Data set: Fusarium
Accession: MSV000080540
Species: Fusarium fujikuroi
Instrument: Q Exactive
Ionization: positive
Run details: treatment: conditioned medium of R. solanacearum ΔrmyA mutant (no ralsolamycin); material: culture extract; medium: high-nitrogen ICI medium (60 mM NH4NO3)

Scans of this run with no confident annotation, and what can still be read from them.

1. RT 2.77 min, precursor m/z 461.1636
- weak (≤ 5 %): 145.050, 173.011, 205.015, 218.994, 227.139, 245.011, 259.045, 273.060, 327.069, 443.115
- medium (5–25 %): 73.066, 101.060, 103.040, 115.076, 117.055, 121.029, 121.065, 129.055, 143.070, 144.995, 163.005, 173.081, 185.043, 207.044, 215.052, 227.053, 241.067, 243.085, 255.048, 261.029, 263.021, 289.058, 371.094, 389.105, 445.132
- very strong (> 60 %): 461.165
Small ions: 117.055 C5H9O3+, 103.040 C4H7O3+, 73.066 C4H9O+.

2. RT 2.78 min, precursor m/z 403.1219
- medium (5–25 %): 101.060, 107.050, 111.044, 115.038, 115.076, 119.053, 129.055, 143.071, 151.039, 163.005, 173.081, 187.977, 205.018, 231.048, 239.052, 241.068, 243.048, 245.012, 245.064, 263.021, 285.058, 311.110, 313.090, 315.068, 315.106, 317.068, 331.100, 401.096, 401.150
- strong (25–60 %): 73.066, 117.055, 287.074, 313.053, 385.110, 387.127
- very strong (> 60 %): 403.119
Tentative formulas, best first: C21H21ClFN2O3+ 0.89. If right, neutral C21H20ClFN2O3, [M+H]+. Assuming C21H21ClFN2O3+: fragment formulas: 317.068 C16H14ClN2O3+, 315.106 C18H17ClFN2+, 315.068 C20H12ClN2+, 313.053 C17H11ClFN2O+, 311.110 C19H16FO3+, 287.074 C16H13ClFN2+, 285.058 C16H11ClFN2+, 245.012 C12H6ClN2O2+, 241.068 C15H10FO2+, 239.052 C15H8FO2+, 163.005 C8H4ClN2+, 151.039 C8H7O3+, 129.055 C6H9O3+, 117.055 C5H9O3+, 115.076 C6H11O2+, 111.044 C6H7O2+, 101.060 C5H9O2+, 73.066 C4H9O+.

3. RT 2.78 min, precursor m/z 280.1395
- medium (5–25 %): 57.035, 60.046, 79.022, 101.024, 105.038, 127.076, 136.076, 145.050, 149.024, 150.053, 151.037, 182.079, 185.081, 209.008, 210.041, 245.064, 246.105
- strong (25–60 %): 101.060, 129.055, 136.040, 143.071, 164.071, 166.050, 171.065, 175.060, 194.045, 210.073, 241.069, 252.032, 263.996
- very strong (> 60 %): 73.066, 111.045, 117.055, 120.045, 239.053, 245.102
Best ion formula, uncertain: C11H22NO7+. This scan alone may not settle the call. Confidence 0.87.
Annotated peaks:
57.035 C3H5O+
73.066 C4H9O+
101.024 C4H5O3+ (loss of C7H17NO4)
101.060 C5H9O2+ (loss of C6H13NO5)
111.045 C6H7O2+ (loss of C5H15NO5)
117.055 C5H9O3+ (loss of C6H13NO4)
127.076 C7H11O2+ (loss of C4H11NO5)
129.055 C6H9O3+ (loss of C5H13NO4)
145.050 C6H9O4+ (loss of C5H13NO3)
149.024 C8H5O3+ (loss of C3H17NO4)
164.071 C9H10NO2+ (loss of C2H12O5)
166.050 C8H8NO3+ (loss of C3H14O4)
171.065 C8H11O4+ (loss of C3H11NO3)
175.060 C7H11O5+ (loss of C4H11NO2)
185.081 C9H13O4+ (loss of C2H9NO3)
245.102 C11H17O6+ (loss of H2O + NH3)

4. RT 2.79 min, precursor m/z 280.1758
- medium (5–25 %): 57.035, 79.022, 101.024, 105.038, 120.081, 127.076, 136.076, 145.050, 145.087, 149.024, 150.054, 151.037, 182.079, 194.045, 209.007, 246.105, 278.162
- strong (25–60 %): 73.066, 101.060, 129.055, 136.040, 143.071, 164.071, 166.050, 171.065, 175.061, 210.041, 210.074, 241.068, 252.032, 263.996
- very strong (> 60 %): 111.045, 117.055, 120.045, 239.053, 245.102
Small ions: 117.055 C5H9O3+, 101.060 C5H9O2+, 73.066 C4H9O+, 57.035 C3H5O+.

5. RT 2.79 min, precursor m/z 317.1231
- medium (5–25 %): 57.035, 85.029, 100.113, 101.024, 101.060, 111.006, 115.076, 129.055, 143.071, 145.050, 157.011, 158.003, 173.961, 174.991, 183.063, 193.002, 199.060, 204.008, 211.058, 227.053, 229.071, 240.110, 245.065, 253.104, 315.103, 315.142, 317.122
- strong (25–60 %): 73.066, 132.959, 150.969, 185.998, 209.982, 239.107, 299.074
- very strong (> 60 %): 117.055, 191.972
Small ions: 117.055 C5H9O3+, 101.060 C5H9O2+, 101.024 C4H5O3+, 100.113 C6H14N+, 85.029 C4H5O2+, 73.066 C4H9O+, 57.035 C3H5O+.

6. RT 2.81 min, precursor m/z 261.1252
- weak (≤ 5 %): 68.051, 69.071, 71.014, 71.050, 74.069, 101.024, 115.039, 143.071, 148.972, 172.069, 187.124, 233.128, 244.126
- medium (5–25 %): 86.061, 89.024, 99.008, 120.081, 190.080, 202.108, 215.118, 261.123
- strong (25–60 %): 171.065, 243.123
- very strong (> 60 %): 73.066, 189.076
Best ion formula, uncertain: C14H17N2O3+. This scan alone may not settle the call. Much of the strong signal is not assigned to this ion.

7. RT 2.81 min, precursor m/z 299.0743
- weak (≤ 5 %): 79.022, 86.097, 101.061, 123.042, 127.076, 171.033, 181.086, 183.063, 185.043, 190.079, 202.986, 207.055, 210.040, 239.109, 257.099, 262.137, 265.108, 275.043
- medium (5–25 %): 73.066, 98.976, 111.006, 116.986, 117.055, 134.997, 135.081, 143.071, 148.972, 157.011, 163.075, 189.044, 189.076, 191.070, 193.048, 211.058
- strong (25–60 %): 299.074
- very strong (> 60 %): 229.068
Best ion formula, uncertain: C11H16NaO8+. This scan alone may not settle the call. Confidence 0.69.
Annotated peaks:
73.066 C4H9O+
101.061 C5H9O2+ (loss of C6H7NaO6)
111.006 C3H4NaO3+ (loss of C8H12O5)
117.055 C5H9O3+ (loss of C6H7NaO5)
135.081 C9H11O+ (loss of C2H5NaO7)
148.972 C3HO7+ (loss of C8H15NaO)
157.011 C4H6NaO5+ (loss of C7H10O3)
163.075 C10H11O2+ (loss of CH5NaO6)
185.043 C6H10NaO5+ (loss of C5H6O3)
189.076 C8H13O5+ (loss of C3H3NaO3)
193.048 C8H10NaO4+ (loss of C3H6O4)
211.058 C8H12NaO5+ (loss of C3H4O3)
229.068 C8H14NaO6+ (loss of C3H2O2)
299.074 C11H16NaO8+ precursor

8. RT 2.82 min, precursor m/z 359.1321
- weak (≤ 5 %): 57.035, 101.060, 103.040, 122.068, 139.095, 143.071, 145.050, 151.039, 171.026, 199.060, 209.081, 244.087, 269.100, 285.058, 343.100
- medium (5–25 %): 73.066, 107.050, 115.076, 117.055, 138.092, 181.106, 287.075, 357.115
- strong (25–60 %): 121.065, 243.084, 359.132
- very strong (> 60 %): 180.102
Small ions: 117.055 C5H9O3+, 73.066 C4H9O+.

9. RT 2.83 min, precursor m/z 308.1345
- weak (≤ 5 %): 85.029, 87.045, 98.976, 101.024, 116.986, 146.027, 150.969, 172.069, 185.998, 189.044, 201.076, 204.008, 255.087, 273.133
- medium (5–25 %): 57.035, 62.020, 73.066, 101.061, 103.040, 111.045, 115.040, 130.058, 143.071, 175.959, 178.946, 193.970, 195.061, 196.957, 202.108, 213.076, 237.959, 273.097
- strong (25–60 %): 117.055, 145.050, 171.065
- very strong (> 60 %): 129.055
Ion C12H22NO8+, likely [M+NH4]+ of C12H18O8; structure open. Confidence 0.77.
Annotated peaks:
57.035 C3H5O+
73.066 C4H9O+
87.045 C4H7O2+
101.061 C5H9O2+
103.040 C4H7O3+
111.045 C6H7O2+ (loss of C6H15NO6)
115.040 C5H7O3+ (loss of C7H15NO5)
117.055 C5H9O3+ (loss of C7H13NO5)
129.055 C6H9O3+ (loss of C6H13NO5)
145.050 C6H9O4+ (loss of C6H13NO4)
171.065 C8H11O4+ (loss of C4H11NO4)
202.108 C9H16NO4+ (loss of C3H6O4)
213.076 C10H13O5+ (loss of C2H9NO3)
255.087 C12H15O6+ (loss of 2 H2O + NH3)
273.097 C12H17O7+ (loss of H2O + NH3)

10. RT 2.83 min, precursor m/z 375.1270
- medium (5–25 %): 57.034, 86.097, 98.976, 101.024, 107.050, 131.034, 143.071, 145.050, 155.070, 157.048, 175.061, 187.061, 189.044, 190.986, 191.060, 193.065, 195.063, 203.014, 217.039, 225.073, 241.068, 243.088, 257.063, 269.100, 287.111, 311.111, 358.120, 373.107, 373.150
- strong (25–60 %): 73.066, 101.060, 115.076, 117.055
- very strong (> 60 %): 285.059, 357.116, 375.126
Mass differences fit CH2O2 + H2O to 311.111, C5H8O4 to 243.088, C6H12O6 to 195.063. Small ions: 117.055 C5H9O3+, 101.060 C5H9O2+, 101.024 C4H5O3+, 86.097 C5H12N+, 73.066 C4H9O+, 57.034 C3H5O+. Commonly read as 86.097 (leucine or isoleucine immonium), though other structures fit. Tentative formulas, best first: C15H20N4NaO6+ 0.16.

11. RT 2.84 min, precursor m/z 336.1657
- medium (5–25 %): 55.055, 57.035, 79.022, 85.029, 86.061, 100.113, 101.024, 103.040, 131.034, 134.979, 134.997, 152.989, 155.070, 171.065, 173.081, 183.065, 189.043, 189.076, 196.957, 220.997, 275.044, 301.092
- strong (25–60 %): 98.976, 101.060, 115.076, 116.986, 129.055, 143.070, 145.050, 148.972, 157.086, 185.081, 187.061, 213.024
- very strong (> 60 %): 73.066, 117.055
Best ion formula, uncertain: C14H26NO8+. This scan alone may not settle the call. Confidence 0.68.
Annotated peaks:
55.055 C4H7+
57.035 C3H5O+
73.066 C4H9O+
85.029 C4H5O2+
101.024 C4H5O3+
101.060 C5H9O2+
103.040 C4H7O3+
115.076 C6H11O2+
117.055 C5H9O3+
129.055 C6H9O3+
131.034 C5H7O4+
145.050 C6H9O4+ (loss of C8H17NO4)
148.972 C3HO7+ (loss of C11H25NO)
155.070 C8H11O3+ (loss of C6H15NO5)
157.086 C8H13O3+ (loss of C6H13NO5)
171.065 C8H11O4+ (loss of C6H15NO4)
173.081 C8H13O4+ (loss of C6H13NO4)
183.065 C9H11O4+ (loss of C5H15NO4)
185.081 C9H13O4+ (loss of C5H13NO4)
187.061 C8H11O5+ (loss of C6H15NO3)
189.076 C8H13O5+ (loss of C6H13NO3)

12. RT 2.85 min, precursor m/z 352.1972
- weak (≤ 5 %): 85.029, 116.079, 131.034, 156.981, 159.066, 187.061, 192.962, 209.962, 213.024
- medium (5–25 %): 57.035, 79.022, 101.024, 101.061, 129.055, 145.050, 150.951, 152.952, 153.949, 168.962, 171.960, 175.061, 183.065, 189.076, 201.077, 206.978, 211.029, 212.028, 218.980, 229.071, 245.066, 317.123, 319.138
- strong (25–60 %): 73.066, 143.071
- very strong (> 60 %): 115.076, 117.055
Small ions: 117.055 C5H9O3+, 101.061 C5H9O2+, 101.024 C4H5O3+, 73.066 C4H9O+, 57.035 C3H5O+. Tentative formulas, best first: C15H30NO8+ 0.46.

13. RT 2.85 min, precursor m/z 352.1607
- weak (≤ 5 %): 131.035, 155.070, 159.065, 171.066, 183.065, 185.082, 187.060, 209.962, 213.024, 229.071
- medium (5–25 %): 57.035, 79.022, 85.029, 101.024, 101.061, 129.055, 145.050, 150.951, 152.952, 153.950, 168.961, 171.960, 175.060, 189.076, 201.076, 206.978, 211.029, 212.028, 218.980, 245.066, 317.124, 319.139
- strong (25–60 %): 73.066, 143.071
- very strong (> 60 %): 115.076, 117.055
Mass differences fit H2O + NH3 to 317.124. Tentative formulas, best first: C14H26NO9+ 0.55. Assuming C14H26NO9+: peaks explained: 317.124 C14H21O8+, 213.024 C5H9O9+, 201.076 C9H13O5+, 189.076 C8H13O5+, 187.060 C8H11O5+, 185.082 C9H13O4+, 183.065 C9H11O4+, 175.060 C7H11O5+, 171.066 C8H11O4+, 168.961 C2HO9+, 159.065 C7H11O4+, 145.050 C6H9O4+, 131.035 C5H7O4+, 129.055 C6H9O3+, 117.055 C5H9O3+, 115.076 C6H11O2+, 101.061 C5H9O2+, 101.024 C4H5O3+, 85.029 C4H5O2+, 73.066 C4H9O+, 57.035 C3H5O+.

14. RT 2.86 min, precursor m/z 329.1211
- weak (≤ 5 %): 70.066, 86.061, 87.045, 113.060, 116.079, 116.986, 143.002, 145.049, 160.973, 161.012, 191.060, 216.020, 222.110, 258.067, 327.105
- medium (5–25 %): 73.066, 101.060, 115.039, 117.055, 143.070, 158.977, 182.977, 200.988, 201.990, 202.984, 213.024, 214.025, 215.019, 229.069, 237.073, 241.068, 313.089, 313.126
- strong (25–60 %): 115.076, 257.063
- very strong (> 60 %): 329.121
Small ions: 117.055 C5H9O3+, 115.039 C5H7O3+, 101.060 C5H9O2+, 87.045 C4H7O2+, 86.061 C4H8NO+, 73.066 C4H9O+, 70.066 C4H8N+. Tentative formulas, best first: C13H22NaO8+ 0.17.

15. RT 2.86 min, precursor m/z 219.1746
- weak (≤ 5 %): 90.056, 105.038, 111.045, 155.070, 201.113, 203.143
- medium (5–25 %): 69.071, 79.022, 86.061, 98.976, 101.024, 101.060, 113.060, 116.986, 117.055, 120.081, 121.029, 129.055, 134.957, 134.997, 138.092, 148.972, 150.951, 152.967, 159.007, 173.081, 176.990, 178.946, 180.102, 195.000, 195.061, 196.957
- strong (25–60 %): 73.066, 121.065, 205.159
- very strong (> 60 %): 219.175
Small ions: 73.066 C4H9O+, 69.071 C5H9+.

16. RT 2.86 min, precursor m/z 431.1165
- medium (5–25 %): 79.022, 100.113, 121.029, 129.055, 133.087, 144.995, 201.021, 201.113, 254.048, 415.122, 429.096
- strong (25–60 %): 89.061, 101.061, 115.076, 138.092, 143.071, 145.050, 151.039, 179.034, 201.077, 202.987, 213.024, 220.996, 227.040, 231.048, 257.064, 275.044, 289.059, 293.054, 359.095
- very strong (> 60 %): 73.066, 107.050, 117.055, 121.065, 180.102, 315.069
Small ions: 117.055 C5H9O3+, 107.050 C7H7O+, 101.061 C5H9O2+, 100.113 C6H14N+, 89.061 C4H9O2+, 73.066 C4H9O+. Commonly read as 89.061 (polyethylene glycol unit), though other structures fit.
